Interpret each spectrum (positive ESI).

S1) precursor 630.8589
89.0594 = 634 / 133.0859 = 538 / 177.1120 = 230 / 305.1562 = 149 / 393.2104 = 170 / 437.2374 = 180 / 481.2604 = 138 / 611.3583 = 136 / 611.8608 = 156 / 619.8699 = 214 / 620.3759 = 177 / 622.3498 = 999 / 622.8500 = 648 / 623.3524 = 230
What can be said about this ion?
By mass alone: 133.0859 C6H13O3+, 89.0594 C4H9O2+. Retention 194 s.

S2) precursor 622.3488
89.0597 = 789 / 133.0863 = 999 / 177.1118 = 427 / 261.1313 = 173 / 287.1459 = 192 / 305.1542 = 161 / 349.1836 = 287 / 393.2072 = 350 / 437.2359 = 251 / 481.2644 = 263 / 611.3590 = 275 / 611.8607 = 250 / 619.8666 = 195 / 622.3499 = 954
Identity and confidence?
By mass alone: 89.0597 C4H9O2+. Retention 194 s.

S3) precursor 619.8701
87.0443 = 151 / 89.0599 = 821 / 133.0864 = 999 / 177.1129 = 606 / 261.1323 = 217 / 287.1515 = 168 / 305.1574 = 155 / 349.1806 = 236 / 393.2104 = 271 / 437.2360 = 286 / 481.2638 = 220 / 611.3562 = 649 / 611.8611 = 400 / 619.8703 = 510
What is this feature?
By mass alone: 89.0599 C4H9O2+, 87.0443 C4H7O2+. Retention 194 s.

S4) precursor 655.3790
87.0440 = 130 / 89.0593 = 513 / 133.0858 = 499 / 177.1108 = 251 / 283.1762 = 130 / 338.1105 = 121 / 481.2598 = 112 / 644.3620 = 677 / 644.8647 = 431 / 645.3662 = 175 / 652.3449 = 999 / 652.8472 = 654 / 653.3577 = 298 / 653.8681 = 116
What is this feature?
By mass alone: 133.0858 C6H13O3+, 89.0593 C4H9O2+, 87.0440 C4H7O2+. Retention 195 s.

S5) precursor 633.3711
87.0442 = 118 "C4H7O2+" / 89.0595 = 825 "C4H9O2+" / 133.0858 = 999 "C6H13O3+" / 177.1120 = 492 "C8H17O4+" / 195.1243 = 128 / 239.1477 = 125 "C10H23O6+" / 283.1748 = 139 "C12H27O7+" / 327.1994 = 104 / 622.3484 = 384 / 622.8500 = 162 / 623.3481 = 102 / 630.3316 = 469 / 630.8369 = 274 / 631.3494 = 148
Which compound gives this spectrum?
[M+H]+ of C28H56O15; best candidate, uncertain: COC(=O)CCOCCOCCOCCOCCOCCOCCOCCOCCOCCOCCOCCOCCO. This scan alone may not settle the call. Confidence 0.58. Retention 195 s.
Chance of each structure for C28H56O15 [M+H]+: 0.58 COC(=O)CCOCCOCCOCCOCCOCCOCCOCCOCCOCCOCCOCCOCCO; 0.42 not listed

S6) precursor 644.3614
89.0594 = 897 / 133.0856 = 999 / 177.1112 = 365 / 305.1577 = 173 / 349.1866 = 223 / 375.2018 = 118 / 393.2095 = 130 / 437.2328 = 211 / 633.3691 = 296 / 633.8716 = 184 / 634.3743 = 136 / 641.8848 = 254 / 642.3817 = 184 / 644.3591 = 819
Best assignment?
By mass alone: 133.0856 C6H13O3+, 89.0594 C4H9O2+. Retention 196 s.

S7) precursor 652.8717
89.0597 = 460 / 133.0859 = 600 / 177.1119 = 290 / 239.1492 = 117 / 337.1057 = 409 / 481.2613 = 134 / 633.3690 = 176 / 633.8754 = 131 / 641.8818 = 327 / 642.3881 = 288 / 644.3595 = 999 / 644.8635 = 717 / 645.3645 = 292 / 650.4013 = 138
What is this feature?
By mass alone: 133.0859 C6H13O3+, 89.0597 C4H9O2+. Retention 196 s.

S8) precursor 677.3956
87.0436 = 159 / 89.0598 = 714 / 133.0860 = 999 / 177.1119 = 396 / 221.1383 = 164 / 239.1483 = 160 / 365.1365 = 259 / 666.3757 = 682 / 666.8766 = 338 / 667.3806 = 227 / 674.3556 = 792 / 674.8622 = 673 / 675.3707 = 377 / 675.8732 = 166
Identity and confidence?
By mass alone: 133.0860 C6H13O3+, 89.0598 C4H9O2+, 87.0436 C4H7O2+. Retention 196 s.

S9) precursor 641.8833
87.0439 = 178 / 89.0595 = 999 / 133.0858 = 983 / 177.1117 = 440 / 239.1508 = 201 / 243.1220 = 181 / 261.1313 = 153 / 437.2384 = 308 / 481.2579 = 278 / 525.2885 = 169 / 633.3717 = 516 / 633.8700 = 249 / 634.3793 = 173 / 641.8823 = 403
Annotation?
By mass alone: 133.0858 C6H13O3+, 89.0595 C4H9O2+, 87.0439 C4H7O2+. Retention 197 s.

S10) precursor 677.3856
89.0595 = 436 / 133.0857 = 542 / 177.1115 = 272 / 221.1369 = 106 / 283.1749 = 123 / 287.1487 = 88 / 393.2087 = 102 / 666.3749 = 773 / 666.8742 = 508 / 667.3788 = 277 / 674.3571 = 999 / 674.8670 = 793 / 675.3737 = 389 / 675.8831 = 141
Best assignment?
By mass alone: 133.0857 C6H13O3+, 89.0595 C4H9O2+. Retention 197 s.

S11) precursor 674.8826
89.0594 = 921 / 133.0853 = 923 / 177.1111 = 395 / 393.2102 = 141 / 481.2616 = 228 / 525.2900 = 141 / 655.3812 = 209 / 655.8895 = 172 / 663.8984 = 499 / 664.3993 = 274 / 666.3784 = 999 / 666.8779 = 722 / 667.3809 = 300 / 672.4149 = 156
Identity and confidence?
By mass alone: 133.0853 C6H13O3+, 89.0594 C4H9O2+. Retention 197 s.

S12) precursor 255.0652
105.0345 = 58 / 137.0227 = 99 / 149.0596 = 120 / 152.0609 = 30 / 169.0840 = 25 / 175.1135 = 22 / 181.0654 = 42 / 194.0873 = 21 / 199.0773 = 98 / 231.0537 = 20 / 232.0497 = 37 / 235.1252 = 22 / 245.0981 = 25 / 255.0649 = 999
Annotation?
Composition C15H11O4+; not identified further. Retention 198 s.

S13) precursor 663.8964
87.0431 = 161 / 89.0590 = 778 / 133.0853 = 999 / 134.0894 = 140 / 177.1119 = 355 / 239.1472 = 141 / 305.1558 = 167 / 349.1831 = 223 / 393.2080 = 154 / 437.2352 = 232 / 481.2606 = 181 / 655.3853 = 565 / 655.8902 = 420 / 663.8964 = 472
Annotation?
By mass alone: 133.0853 C6H13O3+, 89.0590 C4H9O2+. Retention 198 s.

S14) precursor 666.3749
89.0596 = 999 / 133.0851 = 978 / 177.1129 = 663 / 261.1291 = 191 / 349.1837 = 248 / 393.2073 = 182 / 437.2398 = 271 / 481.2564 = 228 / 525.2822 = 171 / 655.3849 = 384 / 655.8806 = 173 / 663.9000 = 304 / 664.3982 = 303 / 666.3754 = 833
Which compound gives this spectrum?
By mass alone: 89.0596 C4H9O2+. Retention 198 s.

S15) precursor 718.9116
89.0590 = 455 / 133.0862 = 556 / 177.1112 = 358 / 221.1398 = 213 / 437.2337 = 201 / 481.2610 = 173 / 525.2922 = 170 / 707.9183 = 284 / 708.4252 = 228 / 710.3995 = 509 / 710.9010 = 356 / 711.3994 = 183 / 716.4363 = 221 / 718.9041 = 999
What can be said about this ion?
By mass alone: 133.0862 C6H13O3+, 89.0590 C4H9O2+. Retention 199 s.

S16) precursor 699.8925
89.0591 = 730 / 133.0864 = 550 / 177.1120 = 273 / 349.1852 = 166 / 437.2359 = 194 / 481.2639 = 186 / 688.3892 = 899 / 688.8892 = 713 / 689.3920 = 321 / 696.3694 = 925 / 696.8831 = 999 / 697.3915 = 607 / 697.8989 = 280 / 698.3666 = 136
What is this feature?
By mass alone: 89.0591 C4H9O2+. Retention 199 s.

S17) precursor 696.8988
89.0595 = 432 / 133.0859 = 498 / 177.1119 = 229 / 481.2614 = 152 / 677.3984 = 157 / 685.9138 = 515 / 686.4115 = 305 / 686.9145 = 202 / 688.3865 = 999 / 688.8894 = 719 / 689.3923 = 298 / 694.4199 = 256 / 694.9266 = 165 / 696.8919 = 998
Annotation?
By mass alone: 133.0859 C6H13O3+, 89.0595 C4H9O2+. Retention 200 s.

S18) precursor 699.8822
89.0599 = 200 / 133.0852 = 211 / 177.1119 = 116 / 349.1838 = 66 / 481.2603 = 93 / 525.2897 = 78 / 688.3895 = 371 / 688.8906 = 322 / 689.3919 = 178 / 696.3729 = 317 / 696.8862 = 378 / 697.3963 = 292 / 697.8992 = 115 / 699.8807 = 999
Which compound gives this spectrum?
By mass alone: 133.0852 C6H13O3+, 89.0599 C4H9O2+. Retention 200 s.

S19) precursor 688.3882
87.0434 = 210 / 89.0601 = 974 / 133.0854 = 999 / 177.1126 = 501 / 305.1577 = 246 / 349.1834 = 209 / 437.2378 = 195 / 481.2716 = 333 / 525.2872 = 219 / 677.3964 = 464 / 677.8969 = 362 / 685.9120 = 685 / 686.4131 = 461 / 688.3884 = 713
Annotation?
By mass alone: 133.0854 C6H13O3+, 89.0601 C4H9O2+, 87.0434 C4H7O2+. Retention 200 s.

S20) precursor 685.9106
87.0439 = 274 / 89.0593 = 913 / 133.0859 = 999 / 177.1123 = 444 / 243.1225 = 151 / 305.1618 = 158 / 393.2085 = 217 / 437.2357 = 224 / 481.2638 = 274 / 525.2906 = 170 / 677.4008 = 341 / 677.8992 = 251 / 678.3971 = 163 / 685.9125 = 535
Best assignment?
By mass alone: 133.0859 C6H13O3+, 89.0593 C4H9O2+, 87.0439 C4H7O2+. Retention 200 s.

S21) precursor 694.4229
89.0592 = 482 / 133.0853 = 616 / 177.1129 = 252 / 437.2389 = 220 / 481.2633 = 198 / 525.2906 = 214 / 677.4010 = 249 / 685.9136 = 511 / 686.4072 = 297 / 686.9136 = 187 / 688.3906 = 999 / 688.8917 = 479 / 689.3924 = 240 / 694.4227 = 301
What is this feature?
By mass alone: 133.0853 C6H13O3+, 89.0592 C4H9O2+. Retention 200 s.

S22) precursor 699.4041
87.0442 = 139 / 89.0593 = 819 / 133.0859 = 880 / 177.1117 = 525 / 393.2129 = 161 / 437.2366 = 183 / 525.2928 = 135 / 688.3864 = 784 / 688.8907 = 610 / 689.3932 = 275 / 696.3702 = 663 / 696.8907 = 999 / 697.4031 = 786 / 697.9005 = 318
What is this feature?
By mass alone: 133.0859 C6H13O3+, 89.0593 C4H9O2+, 87.0442 C4H7O2+. Retention 201 s.

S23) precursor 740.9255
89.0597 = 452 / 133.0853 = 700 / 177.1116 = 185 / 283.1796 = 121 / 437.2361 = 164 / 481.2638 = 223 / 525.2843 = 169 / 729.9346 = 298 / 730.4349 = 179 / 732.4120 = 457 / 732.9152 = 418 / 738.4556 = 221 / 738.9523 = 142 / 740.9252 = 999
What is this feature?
By mass alone: 133.0853 C6H13O3+, 89.0597 C4H9O2+. Retention 201 s.

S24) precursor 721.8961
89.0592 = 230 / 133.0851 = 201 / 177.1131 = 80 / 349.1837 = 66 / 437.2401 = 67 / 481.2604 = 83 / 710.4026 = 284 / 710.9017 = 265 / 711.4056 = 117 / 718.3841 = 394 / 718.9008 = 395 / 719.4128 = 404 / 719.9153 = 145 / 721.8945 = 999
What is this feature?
By mass alone: 89.0592 C4H9O2+. Retention 202 s.

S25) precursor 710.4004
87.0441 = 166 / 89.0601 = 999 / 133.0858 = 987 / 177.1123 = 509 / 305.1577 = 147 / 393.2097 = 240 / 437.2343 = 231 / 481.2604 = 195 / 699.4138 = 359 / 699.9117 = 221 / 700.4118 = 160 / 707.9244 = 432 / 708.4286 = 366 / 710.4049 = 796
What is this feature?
By mass alone: 133.0858 C6H13O3+, 89.0601 C4H9O2+, 87.0441 C4H7O2+. Retention 202 s.

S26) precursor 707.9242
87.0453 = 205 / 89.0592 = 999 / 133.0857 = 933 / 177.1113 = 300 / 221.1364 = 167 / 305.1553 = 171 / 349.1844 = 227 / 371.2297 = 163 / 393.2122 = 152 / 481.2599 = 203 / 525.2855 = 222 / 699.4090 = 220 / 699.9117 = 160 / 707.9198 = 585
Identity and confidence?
By mass alone: 133.0857 C6H13O3+, 89.0592 C4H9O2+. Retention 202 s.

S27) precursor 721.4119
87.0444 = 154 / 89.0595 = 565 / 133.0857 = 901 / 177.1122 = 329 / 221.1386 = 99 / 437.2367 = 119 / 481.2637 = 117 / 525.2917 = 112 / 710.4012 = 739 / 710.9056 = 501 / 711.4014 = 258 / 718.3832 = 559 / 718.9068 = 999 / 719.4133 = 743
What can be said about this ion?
By mass alone: 133.0857 C6H13O3+, 89.0595 C4H9O2+, 87.0444 C4H7O2+. Retention 203 s.

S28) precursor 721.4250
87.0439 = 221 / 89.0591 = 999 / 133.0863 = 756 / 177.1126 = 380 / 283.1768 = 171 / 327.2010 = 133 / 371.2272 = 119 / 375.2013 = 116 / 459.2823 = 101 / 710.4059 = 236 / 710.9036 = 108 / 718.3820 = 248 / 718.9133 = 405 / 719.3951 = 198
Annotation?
By mass alone: 89.0591 C4H9O2+, 87.0439 C4H7O2+. Retention 204 s.

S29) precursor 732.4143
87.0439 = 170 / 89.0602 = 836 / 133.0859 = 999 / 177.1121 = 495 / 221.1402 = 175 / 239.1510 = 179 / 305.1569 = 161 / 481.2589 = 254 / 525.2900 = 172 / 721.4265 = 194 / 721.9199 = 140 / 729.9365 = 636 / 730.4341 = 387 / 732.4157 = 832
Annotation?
By mass alone: 133.0859 C6H13O3+, 87.0439 C4H7O2+. Retention 204 s.

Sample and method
Source: Homo sapiens
Instrument: maXis
Preparation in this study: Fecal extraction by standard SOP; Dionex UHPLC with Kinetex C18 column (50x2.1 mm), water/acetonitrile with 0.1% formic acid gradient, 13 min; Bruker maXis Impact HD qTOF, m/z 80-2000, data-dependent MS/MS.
Sample metadata: material: feces
Data set: Danone fermentation study
Tags: fecal, fermentation, fermented foods
Accession: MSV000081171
